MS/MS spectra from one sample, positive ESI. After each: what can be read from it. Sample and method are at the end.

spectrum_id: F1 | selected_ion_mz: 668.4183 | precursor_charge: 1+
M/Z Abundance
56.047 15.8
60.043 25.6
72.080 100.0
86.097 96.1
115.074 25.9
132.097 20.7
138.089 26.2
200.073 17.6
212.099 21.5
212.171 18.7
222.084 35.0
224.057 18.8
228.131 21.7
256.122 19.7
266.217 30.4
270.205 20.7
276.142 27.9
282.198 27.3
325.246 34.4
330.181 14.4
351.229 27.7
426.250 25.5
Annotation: Best ion formula, uncertain: C33H58N5O9+. A better scan would help confirm this. Observed at 2.4 min.
Assigned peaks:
  60.043: C2H6NO+
  72.080: C4H10N+
  86.097: C5H12N+
  115.074: C6H11O2+
  256.122: C6H18N5O6+
  266.217: C10H28N5O3+
  270.205: C15H28NO3+
  282.198: C18H24N3+
  330.181: C18H24N3O3+
  426.250: C22H36NO7+
Structure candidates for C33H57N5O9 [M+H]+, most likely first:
  Stephensiolide F, CCCCCCC=CCCCC(=O)NC1C(=O)NC(CO)C(=O)NC(CO)C(=O)NC(C(C)C)C(=O)NC(C(C)CC)C(=O)OC1C (28%)
  none of these (72%)

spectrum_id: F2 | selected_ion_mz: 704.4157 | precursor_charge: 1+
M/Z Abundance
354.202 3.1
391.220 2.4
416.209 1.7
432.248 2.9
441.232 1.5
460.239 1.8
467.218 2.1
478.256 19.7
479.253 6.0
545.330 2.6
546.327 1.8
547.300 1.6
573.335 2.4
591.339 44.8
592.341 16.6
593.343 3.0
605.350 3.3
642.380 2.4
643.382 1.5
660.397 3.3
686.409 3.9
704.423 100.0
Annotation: Best ion formula, uncertain: C34H59N5NaO9+. Another ion of the same compound would help confirm this. Observed at 2.4 min.
Assigned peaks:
  686.409: C34H57N5NaO8+ loss of H2O
  704.423: C34H59N5NaO9+ precursor

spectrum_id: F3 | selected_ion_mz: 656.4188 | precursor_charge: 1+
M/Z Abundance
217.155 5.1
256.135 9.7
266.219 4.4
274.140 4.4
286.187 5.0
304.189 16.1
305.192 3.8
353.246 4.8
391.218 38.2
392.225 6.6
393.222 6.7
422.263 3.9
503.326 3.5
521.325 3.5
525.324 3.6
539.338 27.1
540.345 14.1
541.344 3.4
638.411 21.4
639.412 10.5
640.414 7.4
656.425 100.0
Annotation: Best ion formula, uncertain: C32H58N5O9+. A better scan would help confirm this. Observed at 2.3 min.
Assigned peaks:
  217.155: C10H21N2O3+
  266.219: C10H28N5O3+
  274.140: C11H20N3O5+
  286.187: C12H24N5O3+
  503.326: C25H47N2O8+
  521.325: C28H45N2O7+
  525.324: C26H45N4O7+
  539.338: C27H47N4O7+
  540.345: C31H46N3O5+
  638.411: C32H56N5O8+ loss of H2O
  656.425: C32H58N5O9+ precursor
Structure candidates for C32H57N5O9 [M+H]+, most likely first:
  Globomycin, CCCCCCC1OC(=O)CN=C(O)C(C(C)O)N=C(O)C(CO)N=C(O)C(C(C)CC)N=C(O)C(CC(C)C)N(C)C(=O)C1C (24%)
  Stephensiolide G, CCCCCCCCCCCC(=O)NC1C(=O)NC(CO)C(=O)NC(CO)C(=O)NC(C(C)C)C(=O)NC(C(C)C)C(=O)OC1C (6%)
  none of these (70%)

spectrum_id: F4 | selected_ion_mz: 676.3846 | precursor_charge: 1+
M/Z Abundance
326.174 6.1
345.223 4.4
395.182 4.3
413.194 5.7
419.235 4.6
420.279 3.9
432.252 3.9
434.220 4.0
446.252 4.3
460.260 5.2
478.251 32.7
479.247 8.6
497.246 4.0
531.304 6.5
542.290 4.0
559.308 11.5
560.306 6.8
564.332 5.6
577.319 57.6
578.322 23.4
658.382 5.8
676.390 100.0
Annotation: Best ion formula, uncertain: C32H55N5NaO9+. Another ion of the same compound would help confirm this. Observed at 2.2 min.
Assigned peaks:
  542.290: C26H41N5NaO6+
  658.382: C32H53N5NaO8+ loss of H2O
  676.390: C32H55N5NaO9+ precursor

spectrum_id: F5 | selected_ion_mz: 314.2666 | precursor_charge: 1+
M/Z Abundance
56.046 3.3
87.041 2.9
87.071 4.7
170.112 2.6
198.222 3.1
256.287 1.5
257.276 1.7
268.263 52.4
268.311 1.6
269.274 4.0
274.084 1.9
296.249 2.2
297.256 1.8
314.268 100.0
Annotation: Best ion formula, uncertain: C18H36NO3+. Observed at 2.1 min.
Assigned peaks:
  198.222: C13H28N+
  268.263: C17H34NO+ loss of CH2O2
  314.268: C18H36NO3+ precursor
Structure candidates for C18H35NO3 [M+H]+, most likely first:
  2-(2-oxopentadecylamino)propanoic acid, CCCCCCCCCCCCCC(=O)CNC(C)C(=O)O (13%)
  2-morpholin-4-yltetradecanoic acid, CCCCCCCCCCCCC(C(=O)O)N1CCOCC1 (4%)
  2-acetamidohexadecanoic acid, CCCCCCCCCCCCCCC(NC(C)=O)C(=O)O (3%)
  none of these (80%)

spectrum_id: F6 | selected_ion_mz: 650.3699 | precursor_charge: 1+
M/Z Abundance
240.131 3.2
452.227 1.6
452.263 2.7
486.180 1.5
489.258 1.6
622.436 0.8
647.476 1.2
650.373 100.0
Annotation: Best ion formula, uncertain: C30H53N5NaO9+. A better scan would help confirm this. Observed at 2.1 min.
Structure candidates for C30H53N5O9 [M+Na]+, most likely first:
  CCC(CC)NC(=O)NC(C(=O)NC(CC(=O)C(C)(C)C)C(=O)NC(CC(=O)O)C(=O)NC(CC(C)C)C(=O)O)C(C)(C)C (24%)
  none of these (76%)

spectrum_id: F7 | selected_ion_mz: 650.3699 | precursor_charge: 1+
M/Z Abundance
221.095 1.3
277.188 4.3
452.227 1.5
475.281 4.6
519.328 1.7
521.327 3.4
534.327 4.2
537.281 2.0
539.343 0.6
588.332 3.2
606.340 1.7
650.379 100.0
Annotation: Candidate ion formulas, none certain: C31H56NO13+ (100% of fragment height). Neutral losses: C5H7NO3 to 521.327. Observed at 2.1 min.

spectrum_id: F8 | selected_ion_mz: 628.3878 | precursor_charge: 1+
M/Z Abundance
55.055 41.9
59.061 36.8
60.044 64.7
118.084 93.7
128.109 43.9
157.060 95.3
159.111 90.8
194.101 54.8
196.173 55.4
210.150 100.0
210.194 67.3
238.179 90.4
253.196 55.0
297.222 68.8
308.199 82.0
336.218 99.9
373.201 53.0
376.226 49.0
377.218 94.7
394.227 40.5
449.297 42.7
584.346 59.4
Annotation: C30H54N5O9+; most likely C30H53N5O9 as [M+H]+. No structure assigned. A better scan would help confirm this. Observed at 2.1 min.
Assigned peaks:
  55.055: C4H7+
  59.061: C2H7N2+
  60.044: C2H6NO+
  157.060: C6H9N2O3+
  194.101: C7H16NO5+
  210.150: C12H20NO2+
  210.194: C12H24N3+
  238.179: C14H24NO2+
  253.196: C19H25+
  297.222: C21H29O+
  308.199: C21H26NO+
  394.227: C15H32N5O7+
  584.346: C29H50N3O9+ loss of CH4N2
Structure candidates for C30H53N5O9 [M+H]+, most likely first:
  Stephensiolide C, CCCCCCCCCC(=O)NC1C(=O)NC(CO)C(=O)NC(CO)C(=O)NC(C(C)C)C(=O)NC(C(C)C)C(=O)OC1C (24%)
  none of these (76%)

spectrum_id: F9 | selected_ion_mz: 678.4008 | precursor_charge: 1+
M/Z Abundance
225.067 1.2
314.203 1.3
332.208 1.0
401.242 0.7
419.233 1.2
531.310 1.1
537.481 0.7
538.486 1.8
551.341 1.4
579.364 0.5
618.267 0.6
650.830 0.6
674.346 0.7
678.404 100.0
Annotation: Best ion formula, uncertain: C32H57N5NaO9+. Another ion of the same compound would help confirm this. Observed at 2.3 min.
Assigned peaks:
  419.233: C17H36N2NaO8+
  678.404: C32H57N5NaO9+ precursor

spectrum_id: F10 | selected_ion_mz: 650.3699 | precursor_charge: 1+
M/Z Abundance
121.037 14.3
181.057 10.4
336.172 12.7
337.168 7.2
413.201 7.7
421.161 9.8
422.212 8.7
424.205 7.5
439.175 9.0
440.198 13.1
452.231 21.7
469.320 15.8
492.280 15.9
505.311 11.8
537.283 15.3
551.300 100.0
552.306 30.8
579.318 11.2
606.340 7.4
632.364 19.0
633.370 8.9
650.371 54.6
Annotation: C30H53N5NaO9+; most likely C30H53N5O9 as [M+Na]+. No structure assigned. A better scan would help confirm this. Observed at 2.1 min.
Assigned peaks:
  121.037: C4H6N2NaO+
  421.161: C18H26N2NaO8+
  439.175: C17H28N4NaO8+
  632.364: C30H51N5NaO8+ loss of H2O
  650.371: C30H53N5NaO9+ precursor

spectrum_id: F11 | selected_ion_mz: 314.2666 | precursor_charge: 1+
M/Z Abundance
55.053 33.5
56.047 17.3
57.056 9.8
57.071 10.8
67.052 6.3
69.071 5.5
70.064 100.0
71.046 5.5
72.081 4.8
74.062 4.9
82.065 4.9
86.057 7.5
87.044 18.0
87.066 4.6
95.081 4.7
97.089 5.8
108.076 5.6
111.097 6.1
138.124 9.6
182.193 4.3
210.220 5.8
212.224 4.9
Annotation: Best ion formula, uncertain: C18H36NO3+. Observed at 2.1 min.
Assigned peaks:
  55.053: C4H7+
  57.071: C4H9+
  69.071: C5H9+
  70.064: C4H8N+
  72.081: C4H10N+
  82.065: C5H8N+
  87.044: C4H7O2+
  210.220: C14H28N+

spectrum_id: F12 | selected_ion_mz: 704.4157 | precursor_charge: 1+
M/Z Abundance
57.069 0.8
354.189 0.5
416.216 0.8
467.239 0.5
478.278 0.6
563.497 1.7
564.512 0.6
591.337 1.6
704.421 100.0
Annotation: Best ion formula, uncertain: C34H59N5NaO9+. Another ion of the same compound would help confirm this. Observed at 2.4 min.
Assigned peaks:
  57.069: C4H9+
  704.421: C34H59N5NaO9+ precursor

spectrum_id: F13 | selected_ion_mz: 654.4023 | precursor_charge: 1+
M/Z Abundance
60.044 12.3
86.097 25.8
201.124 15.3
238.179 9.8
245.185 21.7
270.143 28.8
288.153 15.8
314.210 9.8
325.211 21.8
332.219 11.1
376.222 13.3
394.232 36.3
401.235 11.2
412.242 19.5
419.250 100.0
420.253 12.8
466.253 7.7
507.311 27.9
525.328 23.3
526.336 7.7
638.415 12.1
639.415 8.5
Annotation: Best ion formula, uncertain: C32H56N5O9+. A better scan would help confirm this. Observed at 2.3 min.
Assigned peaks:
  60.044: C2H6NO+
  86.097: C5H12N+
  201.124: C9H17N2O3+
  238.179: C14H24NO2+
  245.185: C12H25N2O3+
  270.143: C12H20N3O4+
  314.210: C20H28NO2+
  325.211: C17H29N2O4+
  376.222: C20H30N3O4+
Structure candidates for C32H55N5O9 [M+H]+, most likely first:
  Stephensiolide E, CCCCCCC=CCCCC(=O)NC1C(=O)NC(CO)C(=O)NC(CO)C(=O)NC(C(C)C)C(=O)NC(C(C)C)C(=O)OC1C (24%)
  none of these (76%)

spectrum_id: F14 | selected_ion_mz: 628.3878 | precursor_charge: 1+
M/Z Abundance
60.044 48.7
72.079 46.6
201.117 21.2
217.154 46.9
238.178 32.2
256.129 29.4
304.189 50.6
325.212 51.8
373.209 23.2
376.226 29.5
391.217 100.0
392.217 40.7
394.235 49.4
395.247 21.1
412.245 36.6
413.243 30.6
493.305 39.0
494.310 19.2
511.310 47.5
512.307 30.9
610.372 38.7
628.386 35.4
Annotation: Best ion formula, uncertain: C30H54N5O9+. Observed at 2.1 min.
Assigned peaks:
  60.044: C2H6NO+
  72.079: C4H10N+
  217.154: C10H21N2O3+
  256.129: C11H18N3O4+
  304.189: C18H26NO3+
  325.212: C17H29N2O4+
  373.209: C16H29N4O6+
  376.226: C20H30N3O4+
  391.217: C16H31N4O7+
  394.235: C20H32N3O5+
  395.247: C16H35N4O7+
  412.245: C20H34N3O6+
  511.310: C25H43N4O7+
  628.386: C30H54N5O9+ precursor
Structure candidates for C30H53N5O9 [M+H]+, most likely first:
  Stephensiolide C, CCCCCCCCCC(=O)NC1C(=O)NC(CO)C(=O)NC(CO)C(=O)NC(C(C)C)C(=O)NC(C(C)C)C(=O)OC1C (33%)
  none of these (67%)

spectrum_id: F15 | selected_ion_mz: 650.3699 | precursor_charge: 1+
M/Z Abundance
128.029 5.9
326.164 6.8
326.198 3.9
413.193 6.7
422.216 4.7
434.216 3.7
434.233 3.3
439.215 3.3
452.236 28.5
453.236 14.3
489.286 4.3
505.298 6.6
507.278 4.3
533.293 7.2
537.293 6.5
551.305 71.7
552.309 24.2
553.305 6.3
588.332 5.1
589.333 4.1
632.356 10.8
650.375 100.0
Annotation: C30H53N5NaO9+; most likely C30H53N5O9 as [M+Na]+. No structure assigned. A better scan would help confirm this. Observed at 2.1 min.
Assigned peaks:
  453.236: C21H33N4O7+
  632.356: C30H51N5NaO8+ loss of H2O
  650.375: C30H53N5NaO9+ precursor

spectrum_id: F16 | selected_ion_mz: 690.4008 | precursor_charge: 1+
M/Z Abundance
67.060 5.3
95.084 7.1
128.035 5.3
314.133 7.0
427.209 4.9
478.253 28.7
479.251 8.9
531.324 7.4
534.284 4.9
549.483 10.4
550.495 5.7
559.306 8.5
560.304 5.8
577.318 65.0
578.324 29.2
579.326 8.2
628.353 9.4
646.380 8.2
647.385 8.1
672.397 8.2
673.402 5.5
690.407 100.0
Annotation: C33H57N5NaO9+; most likely C33H57N5O9 as [M+Na]+. No structure assigned. Likely class: Peptidomimetics. A better scan would help confirm this. Observed at 2.3 min.
Assigned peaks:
  128.035: C5H6NO3+
  479.251: C23H35N4O7+
  559.306: C27H44N4NaO7+
  628.353: C32H51N3NaO8+ loss of CH6N2O
  672.397: C33H55N5NaO8+ loss of H2O
  690.407: C33H57N5NaO9+ precursor
Structure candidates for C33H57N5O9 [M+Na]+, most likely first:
  Stephensiolide F, CCCCCCC=CCCCC(=O)NC1C(=O)NC(CO)C(=O)NC(CO)C(=O)NC(C(C)C)C(=O)NC(C(C)CC)C(=O)OC1C (24%)
  none of these (76%)

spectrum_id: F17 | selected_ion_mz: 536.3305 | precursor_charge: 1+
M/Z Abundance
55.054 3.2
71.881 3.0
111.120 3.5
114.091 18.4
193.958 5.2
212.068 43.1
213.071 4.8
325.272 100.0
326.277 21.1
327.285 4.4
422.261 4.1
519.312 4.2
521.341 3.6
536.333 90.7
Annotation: Tentatively CCCCCCCC=CCCCCCCCC(=O)OCC(O)COP(=O)(O)OCCNC(=O)CCC or a related isomer (C26H50NO8P, [M+H]+). Likely class: Glycerophospholipids. Observed at 2.3 min.
Assigned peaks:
  114.091: C6H12NO+
  325.272: C20H37O3+
  327.285: C20H39O3+
  422.261: C20H41NO6P+
  536.333: C26H51NO8P+ precursor
Structure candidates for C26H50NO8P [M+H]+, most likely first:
  CCCCCCCC=CCCCCCCCC(=O)OCC(O)COP(=O)(O)OCCNC(=O)CCC (59%)
  none of these (41%)

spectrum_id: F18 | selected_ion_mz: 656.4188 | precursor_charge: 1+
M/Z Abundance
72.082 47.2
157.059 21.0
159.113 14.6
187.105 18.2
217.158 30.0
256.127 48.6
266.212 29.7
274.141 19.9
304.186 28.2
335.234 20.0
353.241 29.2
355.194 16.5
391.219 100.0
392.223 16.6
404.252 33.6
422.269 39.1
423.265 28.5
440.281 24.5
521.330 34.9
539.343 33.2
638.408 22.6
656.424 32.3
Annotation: Best ion formula, uncertain: C32H58N5O9+. A better scan would help confirm this. Observed at 2.3 min.
Assigned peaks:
  72.082: C4H10N+
  157.059: C6H9N2O3+
  159.113: C7H15N2O2+
  217.158: C15H21O+
  266.212: C16H28NO2+
  304.186: C13H26N3O5+
  422.269: C20H40NO8+
  423.265: C19H39N2O8+
  440.281: C20H42NO9+
  521.330: C27H45N4O6+
  539.343: C27H47N4O7+
  638.408: C32H56N5O8+ loss of H2O
  656.424: C32H58N5O9+ precursor
Structure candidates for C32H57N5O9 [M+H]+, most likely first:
  Globomycin, CCCCCCC1OC(=O)CN=C(O)C(C(C)O)N=C(O)C(CO)N=C(O)C(C(C)CC)N=C(O)C(CC(C)C)N(C)C(=O)C1C (24%)
  Stephensiolide G, CCCCCCCCCCCC(=O)NC1C(=O)NC(CO)C(=O)NC(CO)C(=O)NC(C(C)C)C(=O)NC(C(C)C)C(=O)OC1C (6%)
  none of these (70%)

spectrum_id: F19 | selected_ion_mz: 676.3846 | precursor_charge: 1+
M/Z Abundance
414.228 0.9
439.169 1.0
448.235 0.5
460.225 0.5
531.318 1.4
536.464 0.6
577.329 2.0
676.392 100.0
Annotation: Best ion formula, uncertain: C32H55N5NaO9+. Another ion of the same compound would help confirm this. Observed at 2.2 min.

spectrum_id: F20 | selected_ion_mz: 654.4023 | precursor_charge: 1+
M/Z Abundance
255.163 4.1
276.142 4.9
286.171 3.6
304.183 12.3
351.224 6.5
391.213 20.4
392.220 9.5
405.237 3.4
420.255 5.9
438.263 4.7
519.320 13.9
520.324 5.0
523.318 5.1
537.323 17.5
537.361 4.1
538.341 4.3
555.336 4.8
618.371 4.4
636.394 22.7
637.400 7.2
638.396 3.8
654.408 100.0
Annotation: Best ion formula, uncertain: C32H56N5O9+. Observed at 2.2 min.
Assigned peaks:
  255.163: C8H23N4O5+
  286.171: C8H24N5O6+
  391.213: C22H31O6+
  392.220: C20H30N3O5+
  405.237: C22H33N2O5+
  438.263: C22H36N3O6+
  519.320: C27H43N4O6+
  523.318: C31H43N2O5+
  537.323: C27H45N4O7+
  537.361: C28H49N4O6+
  555.336: C27H47N4O8+ loss of C5H9NO
  636.394: C32H54N5O8+ loss of H2O
  654.408: C32H56N5O9+ precursor
Structure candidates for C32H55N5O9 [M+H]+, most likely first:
  Stephensiolide E, CCCCCCC=CCCCC(=O)NC1C(=O)NC(CO)C(=O)NC(CO)C(=O)NC(C(C)C)C(=O)NC(C(C)C)C(=O)OC1C (32%)
  none of these (68%)

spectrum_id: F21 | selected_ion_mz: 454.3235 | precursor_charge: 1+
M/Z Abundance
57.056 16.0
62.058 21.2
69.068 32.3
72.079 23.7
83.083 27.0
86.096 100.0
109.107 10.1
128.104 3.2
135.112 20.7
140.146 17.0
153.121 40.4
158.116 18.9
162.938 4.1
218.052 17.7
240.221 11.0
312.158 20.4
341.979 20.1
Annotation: Best ion formula, uncertain: C24H44N3O5+. A better scan would help confirm this. Observed at 2.3 min.
Assigned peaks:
  62.058: C2H8NO+
  69.068: C5H9+
  86.096: C5H12N+
  135.112: C5H15N2O2+
  158.116: C8H16NO2+

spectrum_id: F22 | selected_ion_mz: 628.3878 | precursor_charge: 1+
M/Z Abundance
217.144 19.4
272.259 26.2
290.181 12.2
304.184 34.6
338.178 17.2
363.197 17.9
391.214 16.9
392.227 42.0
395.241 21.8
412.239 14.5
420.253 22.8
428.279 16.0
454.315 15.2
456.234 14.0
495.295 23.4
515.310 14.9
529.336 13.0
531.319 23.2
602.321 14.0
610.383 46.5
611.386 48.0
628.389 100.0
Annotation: Best ion formula, uncertain: C30H54N5O9+. A better scan would help confirm this. Observed at 2.1 min.
Assigned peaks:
  272.259: C16H34NO2+
  290.181: C11H24N5O4+
  304.184: C13H26N3O5+
  363.197: C17H31O8+
  391.214: C16H31N4O7+
  420.253: C27H34NO3+
  456.234: C21H34N3O8+
  531.319: C28H43N4O6+ loss of C2H11NO3
  610.383: C30H52N5O8+ loss of H2O
  628.389: C30H54N5O9+ precursor
Structure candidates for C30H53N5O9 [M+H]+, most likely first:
  Stephensiolide C, CCCCCCCCCC(=O)NC1C(=O)NC(CO)C(=O)NC(CO)C(=O)NC(C(C)C)C(=O)NC(C(C)C)C(=O)OC1C (24%)
  none of these (76%)

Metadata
Sample origin: Antarctic bacteria
Instrument: Agilent QTOF
Study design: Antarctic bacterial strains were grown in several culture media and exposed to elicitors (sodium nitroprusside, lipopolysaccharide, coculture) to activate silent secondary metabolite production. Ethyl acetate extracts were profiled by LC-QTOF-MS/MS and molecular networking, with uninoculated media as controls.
Medium: R2YE
Treatment: untreated control
Project: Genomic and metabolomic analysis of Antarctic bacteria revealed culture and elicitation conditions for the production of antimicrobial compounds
